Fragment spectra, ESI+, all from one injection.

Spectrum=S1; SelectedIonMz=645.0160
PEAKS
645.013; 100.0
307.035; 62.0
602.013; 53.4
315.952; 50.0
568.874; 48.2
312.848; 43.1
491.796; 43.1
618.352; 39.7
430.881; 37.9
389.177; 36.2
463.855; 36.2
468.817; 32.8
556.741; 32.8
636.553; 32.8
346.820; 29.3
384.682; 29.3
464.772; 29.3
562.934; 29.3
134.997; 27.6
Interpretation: Reads as inorganic or metal-containing ion. RT = 1.3 min

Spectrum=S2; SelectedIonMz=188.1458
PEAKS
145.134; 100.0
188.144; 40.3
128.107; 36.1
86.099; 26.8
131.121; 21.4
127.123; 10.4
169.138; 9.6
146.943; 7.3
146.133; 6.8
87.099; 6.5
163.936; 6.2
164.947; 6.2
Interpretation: Unassigned. RT = 1.2 min

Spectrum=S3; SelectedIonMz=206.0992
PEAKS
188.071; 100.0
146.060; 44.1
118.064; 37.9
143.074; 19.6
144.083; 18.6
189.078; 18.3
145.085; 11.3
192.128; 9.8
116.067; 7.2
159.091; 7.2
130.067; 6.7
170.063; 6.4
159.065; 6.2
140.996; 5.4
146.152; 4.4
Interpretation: By mass alone: 118.064 C8H8N+. RT = 1.4 min

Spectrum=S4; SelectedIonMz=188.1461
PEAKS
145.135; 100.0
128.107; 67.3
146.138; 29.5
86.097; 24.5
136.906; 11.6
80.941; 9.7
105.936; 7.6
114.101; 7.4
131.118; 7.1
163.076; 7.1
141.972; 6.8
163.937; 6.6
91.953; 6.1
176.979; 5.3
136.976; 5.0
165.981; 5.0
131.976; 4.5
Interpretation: By mass alone: 86.097 C5H12N+. RT = 1.2 min

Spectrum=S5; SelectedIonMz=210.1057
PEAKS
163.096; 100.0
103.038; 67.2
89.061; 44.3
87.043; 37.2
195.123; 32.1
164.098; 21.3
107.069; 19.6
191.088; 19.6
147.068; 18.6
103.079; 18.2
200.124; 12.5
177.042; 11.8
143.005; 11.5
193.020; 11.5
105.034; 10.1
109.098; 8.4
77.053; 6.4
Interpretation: By mass alone: 107.069 C4H11O3+. RT = 0.8 min

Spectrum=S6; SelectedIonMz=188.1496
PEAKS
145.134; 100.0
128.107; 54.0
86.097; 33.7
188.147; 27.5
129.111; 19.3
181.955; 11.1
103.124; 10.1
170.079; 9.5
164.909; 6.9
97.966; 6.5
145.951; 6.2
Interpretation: No annotation. RT = 1.2 min

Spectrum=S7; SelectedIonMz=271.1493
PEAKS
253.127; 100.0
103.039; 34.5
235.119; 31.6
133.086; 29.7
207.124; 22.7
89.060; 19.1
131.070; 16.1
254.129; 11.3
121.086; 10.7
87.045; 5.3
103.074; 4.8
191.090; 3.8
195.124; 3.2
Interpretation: By mass alone: 121.086 C5H13O3+, 103.039 C4H7O3+, 89.060 C4H9O2+. RT = 1.8 min

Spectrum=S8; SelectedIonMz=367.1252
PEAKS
321.120; 100.0 <C17H16F3N2O+ loss of CH2O2>
207.054; 23.4
322.130; 17.4 <C17H17F3N2O+•>
365.177; 13.5
129.060; 13.2
253.088; 12.6
335.911; 11.1
282.144; 10.8
233.068; 10.5
251.082; 10.5
277.101; 10.5 <C16H15F2O2+ loss of C2H3FN2O>
208.067; 9.6
278.101; 9.6 <C12H15F3NO3+ loss of C6H3N>
124.988; 9.3
188.053; 9.3 <C5H9F3NO3+>
272.081; 9.0
250.999; 8.7
323.132; 8.7
181.034; 7.8
250.908; 7.8
310.099; 7.8
110.060; 7.5
Interpretation: Ion C18H18F3N2O3+, likely [M+H]+ of C18H17F3N2O3; structure open. This scan alone may not settle the call. RT = 2.1 min.
Structure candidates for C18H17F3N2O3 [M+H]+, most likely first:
Ridogrel, O=C(O)CCCCON=C(c1cccnc1)c1cccc(C(F)(F)F)c1 25%
not listed 75%

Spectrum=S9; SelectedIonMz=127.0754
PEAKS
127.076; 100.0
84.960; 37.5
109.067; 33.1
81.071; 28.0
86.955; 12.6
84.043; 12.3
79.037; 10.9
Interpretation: Ion C7H11O2+, likely [M+H]+ of C7H10O2; structure open. RT = 0.6 min

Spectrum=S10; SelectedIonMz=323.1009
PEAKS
277.096; 100.0 <C17H13N2O2+ loss of CH2O2>
251.081; 32.0 <C15H11N2O2+ loss of C3H4O2>
295.104; 28.1
163.025; 16.8 <C8H5NO3+•>
252.084; 15.0
230.101; 12.6
233.066; 12.0
182.022; 10.8
209.047; 10.8 <C13H7NO2+•>
234.071; 9.3
312.998; 9.3
143.003; 9.0
261.108; 8.7
299.991; 8.7
95.050; 8.4
283.885; 7.8
161.061; 7.5
172.983; 7.5
154.940; 7.2
240.012; 6.9
161.134; 6.6
152.953; 6.0
Interpretation: Ion formula probably C18H15N2O4+. This scan alone may not settle the call. RT = 1.7 min

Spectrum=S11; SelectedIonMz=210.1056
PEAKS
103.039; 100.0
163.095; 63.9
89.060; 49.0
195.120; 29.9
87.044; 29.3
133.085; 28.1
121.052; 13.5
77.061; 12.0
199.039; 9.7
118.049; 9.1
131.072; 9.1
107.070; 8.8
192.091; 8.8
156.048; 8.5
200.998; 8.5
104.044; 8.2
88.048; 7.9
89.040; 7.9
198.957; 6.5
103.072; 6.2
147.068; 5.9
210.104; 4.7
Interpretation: By mass alone: 118.049 C4H8NO3+. RT = 0.9 min

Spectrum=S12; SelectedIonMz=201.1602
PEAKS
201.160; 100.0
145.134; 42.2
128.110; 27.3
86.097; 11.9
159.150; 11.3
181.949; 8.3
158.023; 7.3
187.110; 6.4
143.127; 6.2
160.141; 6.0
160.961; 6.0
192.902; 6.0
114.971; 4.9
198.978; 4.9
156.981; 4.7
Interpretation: Ion C10H21N2O2+, likely [M+H]+ of C10H20N2O2; structure open. RT = 1.9 min

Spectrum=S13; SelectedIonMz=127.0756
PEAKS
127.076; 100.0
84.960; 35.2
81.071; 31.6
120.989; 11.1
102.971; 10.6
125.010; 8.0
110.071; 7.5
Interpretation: Ion formula C7H11O2+; adduct and structure open. This scan alone may not settle the call. RT = 0.5 min

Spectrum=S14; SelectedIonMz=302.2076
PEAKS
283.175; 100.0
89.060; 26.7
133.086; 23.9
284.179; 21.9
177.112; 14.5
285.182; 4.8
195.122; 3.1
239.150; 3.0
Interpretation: Likely magnesium adduct ion: MgC16H31O2Na+. RT = 2.1 min

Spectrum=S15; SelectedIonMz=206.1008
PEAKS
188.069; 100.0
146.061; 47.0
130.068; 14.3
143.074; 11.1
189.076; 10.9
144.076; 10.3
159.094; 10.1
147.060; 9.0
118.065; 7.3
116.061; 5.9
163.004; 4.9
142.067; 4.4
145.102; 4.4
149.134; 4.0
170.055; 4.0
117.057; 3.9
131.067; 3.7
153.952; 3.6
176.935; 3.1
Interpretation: By mass alone: 144.076 C5H10N3O2+, 118.065 C8H8N+. RT = 1.4 min

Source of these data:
Species: Homo sapiens
MS platform: maXis impact HD
Preparation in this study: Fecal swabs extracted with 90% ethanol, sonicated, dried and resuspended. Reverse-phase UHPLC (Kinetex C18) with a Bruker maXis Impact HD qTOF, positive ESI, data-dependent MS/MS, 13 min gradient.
Material: stool (fecal swab)
Method: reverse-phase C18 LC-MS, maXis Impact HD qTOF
Extract: 90% ethanol-water
Dataset: American Gut Phase 1 - Metabolomics
Keywords: human, stool, fecal, metabolome
